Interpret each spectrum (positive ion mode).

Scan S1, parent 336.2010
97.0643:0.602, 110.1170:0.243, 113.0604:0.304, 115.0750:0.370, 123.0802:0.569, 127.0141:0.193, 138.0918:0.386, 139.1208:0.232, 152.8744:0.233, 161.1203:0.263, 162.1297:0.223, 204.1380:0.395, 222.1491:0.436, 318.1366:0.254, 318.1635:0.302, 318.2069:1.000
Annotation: Ion formula probably C15H30NO7+. Another ion of the same compound would help confirm this. (p = 0.68). Retention time: 0.5 min.
Peak assignments: 222.1491: C13H20NO2+; 204.1380: C13H18NO+; 161.1203: C11H15N+•; 138.0918: C8H12NO+; 123.0802: C8H11O+; 115.0750: C6H11O2+; 113.0604: C6H9O2+; 97.0643: C6H9O+

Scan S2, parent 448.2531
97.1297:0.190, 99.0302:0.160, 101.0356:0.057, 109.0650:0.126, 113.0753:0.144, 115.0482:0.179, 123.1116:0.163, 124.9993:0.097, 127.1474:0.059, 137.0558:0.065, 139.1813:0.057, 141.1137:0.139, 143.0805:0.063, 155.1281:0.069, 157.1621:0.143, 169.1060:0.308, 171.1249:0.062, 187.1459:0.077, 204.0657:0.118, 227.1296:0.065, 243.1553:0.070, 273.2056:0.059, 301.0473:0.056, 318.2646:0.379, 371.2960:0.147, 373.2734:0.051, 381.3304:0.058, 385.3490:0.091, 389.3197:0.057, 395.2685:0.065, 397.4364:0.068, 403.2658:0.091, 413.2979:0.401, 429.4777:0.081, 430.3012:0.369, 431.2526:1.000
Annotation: By mass alone: 155.1281 C7H15N4+, 143.0805 C6H11N2O2+, 127.1474 C9H19+, 109.0650 C7H9O+. Retention time: 0.5 min.

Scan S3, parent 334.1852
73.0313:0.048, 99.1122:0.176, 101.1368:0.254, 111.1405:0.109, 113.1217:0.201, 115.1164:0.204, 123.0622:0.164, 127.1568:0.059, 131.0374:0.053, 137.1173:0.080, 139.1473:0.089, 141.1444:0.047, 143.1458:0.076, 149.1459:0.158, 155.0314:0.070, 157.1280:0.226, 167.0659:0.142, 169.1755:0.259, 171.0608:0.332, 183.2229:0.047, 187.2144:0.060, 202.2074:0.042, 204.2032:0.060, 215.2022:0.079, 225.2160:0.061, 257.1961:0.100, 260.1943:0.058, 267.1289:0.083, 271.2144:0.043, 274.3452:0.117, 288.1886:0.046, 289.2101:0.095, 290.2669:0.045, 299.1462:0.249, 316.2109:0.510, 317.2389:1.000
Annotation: Ion formula probably C15H28NO7+. A better scan would help confirm this. Much of the strong signal is not assigned to this ion. Retention time: 0.6 min.

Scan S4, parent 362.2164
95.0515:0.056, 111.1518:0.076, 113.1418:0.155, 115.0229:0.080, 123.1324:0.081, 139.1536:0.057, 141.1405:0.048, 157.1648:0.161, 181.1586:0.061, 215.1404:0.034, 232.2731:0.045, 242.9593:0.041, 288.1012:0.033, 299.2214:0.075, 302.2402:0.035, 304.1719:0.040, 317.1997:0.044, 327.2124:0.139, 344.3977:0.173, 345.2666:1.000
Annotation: Composition C17H32NO7+; not identified further. A better scan would help confirm this. Much of the strong signal is not assigned to this ion. Retention time: 0.6 min.

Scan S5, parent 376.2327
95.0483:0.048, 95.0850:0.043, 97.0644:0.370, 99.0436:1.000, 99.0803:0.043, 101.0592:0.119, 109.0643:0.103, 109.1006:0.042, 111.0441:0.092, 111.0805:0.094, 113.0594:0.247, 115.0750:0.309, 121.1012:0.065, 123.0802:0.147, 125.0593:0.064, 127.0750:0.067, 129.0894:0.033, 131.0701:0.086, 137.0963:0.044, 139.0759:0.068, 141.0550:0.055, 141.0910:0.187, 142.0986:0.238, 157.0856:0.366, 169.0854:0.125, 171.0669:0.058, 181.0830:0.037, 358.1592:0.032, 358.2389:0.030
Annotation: Ranked ion formulas (unconfirmed): C18H34NO7+ (97% of fragment height). Under C18H34NO7+: fragments: 169.0854 C9H13O3+, 157.0856 C8H13O3+, 141.0910 C8H13O2+, 141.0550 C7H9O3+, 139.0759 C8H11O2+, 137.0963 C9H13O+, 131.0701 C6H11O3+, 127.0750 C7H11O2+, 125.0593 C7H9O2+, 123.0802 C8H11O+, 121.1012 C9H13+, 115.0750 C6H11O2+, 113.0594 C6H9O2+, 111.0805 C7H11O+, 111.0441 C6H7O2+, 109.1006 C8H13+, 109.0643 C7H9O+, 101.0592 C5H9O2+, 99.0803 C6H11O+, 99.0436 C5H7O2+, 97.0644 C6H9O+, 95.0850 C7H11+, 95.0483 C6H7O+. Retention time: 0.6 min.

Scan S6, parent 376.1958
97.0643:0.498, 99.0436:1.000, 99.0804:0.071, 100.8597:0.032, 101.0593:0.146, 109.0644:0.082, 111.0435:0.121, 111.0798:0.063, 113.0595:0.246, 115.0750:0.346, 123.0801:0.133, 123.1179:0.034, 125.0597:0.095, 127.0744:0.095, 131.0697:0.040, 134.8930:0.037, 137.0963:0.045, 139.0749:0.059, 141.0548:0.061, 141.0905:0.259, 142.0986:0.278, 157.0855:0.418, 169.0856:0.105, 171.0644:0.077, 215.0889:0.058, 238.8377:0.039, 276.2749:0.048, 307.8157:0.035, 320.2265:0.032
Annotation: Ion formula probably C17H30NO8+. A better scan would help confirm this. (p = 0.80). Retention time: 0.3 min.
Peak assignments: 171.0644: C8H11O4+; 169.0856: C9H13O3+; 157.0855: C8H13O3+; 141.0905: C8H13O2+; 141.0548: C7H9O3+; 139.0749: C8H11O2+; 137.0963: C9H13O+; 127.0744: C7H11O2+; 125.0597: C7H9O2+; 123.0801: C8H11O+; 115.0750: C6H11O2+; 113.0595: C6H9O2+; 111.0798: C7H11O+; 111.0435: C6H7O2+; 109.0644: C7H9O+; 101.0593: C5H9O2+; 99.0804: C6H11O+; 99.0436: C5H7O2+; 97.0643: C6H9O+

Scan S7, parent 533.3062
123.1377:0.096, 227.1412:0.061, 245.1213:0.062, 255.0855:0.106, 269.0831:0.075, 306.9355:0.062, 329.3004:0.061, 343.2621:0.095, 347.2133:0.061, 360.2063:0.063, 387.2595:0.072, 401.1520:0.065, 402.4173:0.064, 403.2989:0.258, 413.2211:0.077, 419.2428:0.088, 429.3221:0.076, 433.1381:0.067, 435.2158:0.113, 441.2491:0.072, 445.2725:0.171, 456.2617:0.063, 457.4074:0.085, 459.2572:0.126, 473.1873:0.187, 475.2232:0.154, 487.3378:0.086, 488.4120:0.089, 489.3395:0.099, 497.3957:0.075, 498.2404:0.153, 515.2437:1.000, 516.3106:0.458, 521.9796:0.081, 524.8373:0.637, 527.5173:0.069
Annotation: Ion formula probably C28H46NaO8+. A better scan would help confirm this. Much of the strong signal is not assigned to this ion. Retention time: 0.6 min.

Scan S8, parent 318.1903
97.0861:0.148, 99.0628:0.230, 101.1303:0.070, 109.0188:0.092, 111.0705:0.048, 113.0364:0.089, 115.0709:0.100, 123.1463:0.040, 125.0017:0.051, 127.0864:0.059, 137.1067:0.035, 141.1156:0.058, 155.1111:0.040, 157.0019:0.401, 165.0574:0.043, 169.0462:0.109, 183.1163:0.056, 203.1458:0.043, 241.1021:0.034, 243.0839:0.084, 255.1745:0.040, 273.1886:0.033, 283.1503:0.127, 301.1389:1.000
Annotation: Composition C15H28NO6+; not identified further. A better scan would help confirm this. Much of the strong signal is not assigned to this ion. Retention time: 0.7 min.

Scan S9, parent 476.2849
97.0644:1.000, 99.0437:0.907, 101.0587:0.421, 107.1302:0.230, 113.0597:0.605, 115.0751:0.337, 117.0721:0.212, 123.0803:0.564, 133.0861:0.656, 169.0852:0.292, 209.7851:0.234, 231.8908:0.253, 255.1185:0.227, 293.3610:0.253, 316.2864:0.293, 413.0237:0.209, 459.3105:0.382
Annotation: By mass alone: 133.0861 C6H13O3+, 123.0803 C8H11O+, 115.0751 C6H11O2+, 113.0597 C6H9O2+, 99.0437 C5H7O2+, 97.0644 C6H9O+. Often a marker: 133.0861 (polyethylene glycol unit); isomers are possible. Retention time: 0.4 min.

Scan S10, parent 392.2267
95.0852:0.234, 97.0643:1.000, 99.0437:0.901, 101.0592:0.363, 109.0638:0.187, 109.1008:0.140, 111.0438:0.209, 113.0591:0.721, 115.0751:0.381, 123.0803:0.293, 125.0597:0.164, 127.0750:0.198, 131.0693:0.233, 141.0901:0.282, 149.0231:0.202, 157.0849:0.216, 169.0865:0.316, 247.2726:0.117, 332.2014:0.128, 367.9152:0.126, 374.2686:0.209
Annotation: Ion formula probably C18H34NO8+. (p = 0.64). Retention time: 0.7 min.
Peak assignments: 169.0865: C9H13O3+; 157.0849: C8H13O3+; 149.0231: C8H5O3+; 141.0901: C8H13O2+; 131.0693: C6H11O3+; 127.0750: C7H11O2+; 125.0597: C7H9O2+; 123.0803: C8H11O+; 115.0751: C6H11O2+; 113.0591: C6H9O2+; 111.0438: C6H7O2+; 109.1008: C8H13+; 109.0638: C7H9O+; 101.0592: C5H9O2+; 99.0437: C5H7O2+; 97.0643: C6H9O+; 95.0852: C7H11+

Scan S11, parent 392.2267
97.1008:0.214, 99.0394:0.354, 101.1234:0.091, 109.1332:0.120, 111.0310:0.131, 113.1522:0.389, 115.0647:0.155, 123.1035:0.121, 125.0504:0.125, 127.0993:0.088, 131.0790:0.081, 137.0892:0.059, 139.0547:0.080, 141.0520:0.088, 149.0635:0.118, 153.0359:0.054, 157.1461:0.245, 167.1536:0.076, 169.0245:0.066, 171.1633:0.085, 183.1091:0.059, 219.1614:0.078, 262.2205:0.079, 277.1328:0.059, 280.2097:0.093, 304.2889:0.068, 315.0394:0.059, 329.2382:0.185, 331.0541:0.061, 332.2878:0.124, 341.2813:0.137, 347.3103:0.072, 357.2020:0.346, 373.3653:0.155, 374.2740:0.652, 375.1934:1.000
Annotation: By mass alone: 167.1536 C10H19N2+, 97.1008 C7H13+. Retention time: 0.7 min.

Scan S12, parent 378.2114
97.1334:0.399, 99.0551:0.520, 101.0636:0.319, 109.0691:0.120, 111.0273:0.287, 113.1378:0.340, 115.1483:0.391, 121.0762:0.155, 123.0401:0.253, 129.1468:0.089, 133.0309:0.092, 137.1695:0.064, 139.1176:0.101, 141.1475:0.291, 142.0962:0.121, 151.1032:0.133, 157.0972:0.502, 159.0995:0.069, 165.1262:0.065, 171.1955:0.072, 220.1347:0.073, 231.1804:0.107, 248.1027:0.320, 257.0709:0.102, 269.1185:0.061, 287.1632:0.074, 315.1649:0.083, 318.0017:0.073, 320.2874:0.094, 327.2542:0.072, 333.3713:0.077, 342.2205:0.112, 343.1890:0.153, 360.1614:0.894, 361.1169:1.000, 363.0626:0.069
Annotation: By mass alone: 157.0972 C7H13N2O2+, 121.0762 C7H9N2+, 115.1483 C8H19+, 99.0551 C4H7N2O+. Retention time: 0.6 min.

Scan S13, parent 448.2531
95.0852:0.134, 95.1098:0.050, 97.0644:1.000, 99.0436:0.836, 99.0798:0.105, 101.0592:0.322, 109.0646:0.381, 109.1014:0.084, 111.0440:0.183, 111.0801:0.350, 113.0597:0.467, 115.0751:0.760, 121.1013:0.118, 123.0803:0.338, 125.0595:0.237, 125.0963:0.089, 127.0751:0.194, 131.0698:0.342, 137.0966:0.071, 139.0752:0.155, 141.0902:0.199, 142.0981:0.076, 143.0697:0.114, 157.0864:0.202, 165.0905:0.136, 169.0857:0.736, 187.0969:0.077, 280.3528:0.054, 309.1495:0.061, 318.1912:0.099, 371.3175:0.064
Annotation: Ion formula probably C21H38NO9+. (p = 0.59). Retention time: 0.5 min.
Peak assignments: 318.1912: C15H28NO6+; 187.0969: C9H15O4+; 169.0857: C9H13O3+; 165.0905: C10H13O2+; 157.0864: C8H13O3+; 143.0697: C7H11O3+; 141.0902: C8H13O2+; 139.0752: C8H11O2+; 137.0966: C9H13O+; 131.0698: C6H11O3+; 127.0751: C7H11O2+; 125.0963: C8H13O+; 125.0595: C7H9O2+; 123.0803: C8H11O+; 121.1013: C9H13+; 115.0751: C6H11O2+; 113.0597: C6H9O2+; 111.0801: C7H11O+; 111.0440: C6H7O2+; 109.1014: C8H13+; 109.0646: C7H9O+; 101.0592: C5H9O2+; 99.0798: C6H11O+; 99.0436: C5H7O2+; 97.0644: C6H9O+; 95.0852: C7H11+

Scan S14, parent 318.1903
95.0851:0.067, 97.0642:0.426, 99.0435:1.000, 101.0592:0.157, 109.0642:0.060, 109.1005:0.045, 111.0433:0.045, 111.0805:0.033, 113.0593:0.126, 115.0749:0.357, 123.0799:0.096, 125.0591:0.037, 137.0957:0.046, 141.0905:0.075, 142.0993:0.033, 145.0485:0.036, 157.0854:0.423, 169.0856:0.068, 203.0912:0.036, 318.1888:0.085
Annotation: C15H28NO6+; most likely C15H24O6 as [M+NH4]+. No structure assigned. (p = 0.88). Retention time: 0.6 min.
Possible structures for C15H24O6 [M+NH4]+ (probability): CC=COC1C(C2COC(C)(C)O2)OC2OC(C)(C)OC21, p=0.11; not listed, p=0.89
Peak assignments: 318.1888: precursor; 169.0856: C9H13O3+; 157.0854: C8H13O3+; 141.0905: C8H13O2+; 137.0957: C9H13O+; 123.0799: C8H11O+; 115.0749: C6H11O2+; 113.0593: C6H9O2+; 111.0433: C6H7O2+; 109.1005: C8H13+; 109.0642: C7H9O+; 101.0592: C5H9O2+; 99.0435: C5H7O2+; 97.0642: C6H9O+; 95.0851: C7H11+

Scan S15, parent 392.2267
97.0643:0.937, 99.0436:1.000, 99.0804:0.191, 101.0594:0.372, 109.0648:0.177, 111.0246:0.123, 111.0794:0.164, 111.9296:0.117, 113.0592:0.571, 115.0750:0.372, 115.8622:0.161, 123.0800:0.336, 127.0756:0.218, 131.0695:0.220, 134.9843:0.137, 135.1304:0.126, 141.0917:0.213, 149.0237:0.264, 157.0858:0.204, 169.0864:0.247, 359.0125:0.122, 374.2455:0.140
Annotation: Ion formula probably C18H34NO8+. (p = 0.64). Retention time: 0.5 min.
Peak assignments: 169.0864: C9H13O3+; 157.0858: C8H13O3+; 149.0237: C8H5O3+; 141.0917: C8H13O2+; 131.0695: C6H11O3+; 127.0756: C7H11O2+; 123.0800: C8H11O+; 115.0750: C6H11O2+; 113.0592: C6H9O2+; 111.0794: C7H11O+; 109.0648: C7H9O+; 101.0594: C5H9O2+; 99.0804: C6H11O+; 99.0436: C5H7O2+; 97.0643: C6H9O+

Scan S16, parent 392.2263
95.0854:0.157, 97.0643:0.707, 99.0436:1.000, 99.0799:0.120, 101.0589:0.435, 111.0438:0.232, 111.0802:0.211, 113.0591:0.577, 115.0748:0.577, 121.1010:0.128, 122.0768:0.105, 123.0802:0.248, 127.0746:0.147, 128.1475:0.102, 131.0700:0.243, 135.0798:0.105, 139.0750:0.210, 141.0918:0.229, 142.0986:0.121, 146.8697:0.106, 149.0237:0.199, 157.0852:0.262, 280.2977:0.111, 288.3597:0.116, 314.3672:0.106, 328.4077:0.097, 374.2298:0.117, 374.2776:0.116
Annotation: Ion formula probably C18H34NO8+. (p = 0.64). Retention time: 0.3 min.
Peak assignments: 157.0852: C8H13O3+; 149.0237: C8H5O3+; 139.0750: C8H11O2+; 135.0798: C9H11O+; 131.0700: C6H11O3+; 127.0746: C7H11O2+; 123.0802: C8H11O+; 121.1010: C9H13+; 115.0748: C6H11O2+; 113.0591: C6H9O2+; 111.0802: C7H11O+; 111.0438: C6H7O2+; 101.0589: C5H9O2+; 99.0799: C6H11O+; 99.0436: C5H7O2+; 97.0643: C6H9O+; 95.0854: C7H11+

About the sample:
Instrument: LTQ Velos ETD
Study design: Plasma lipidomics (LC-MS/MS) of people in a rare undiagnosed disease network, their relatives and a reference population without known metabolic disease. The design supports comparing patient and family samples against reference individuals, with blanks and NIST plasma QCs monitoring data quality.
Method: LC-MS/MS lipidomics positive mode
Run type: pooled QC
Dataset: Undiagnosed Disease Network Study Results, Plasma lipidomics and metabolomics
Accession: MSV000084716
